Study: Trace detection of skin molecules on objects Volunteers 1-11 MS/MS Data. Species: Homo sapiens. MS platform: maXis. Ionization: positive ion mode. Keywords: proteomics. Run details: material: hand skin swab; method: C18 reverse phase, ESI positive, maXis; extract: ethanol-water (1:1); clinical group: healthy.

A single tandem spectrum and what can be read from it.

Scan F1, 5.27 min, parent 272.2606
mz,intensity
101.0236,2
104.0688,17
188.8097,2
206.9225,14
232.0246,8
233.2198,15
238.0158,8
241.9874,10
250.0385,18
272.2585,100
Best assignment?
The ion is C16H34NO2+.
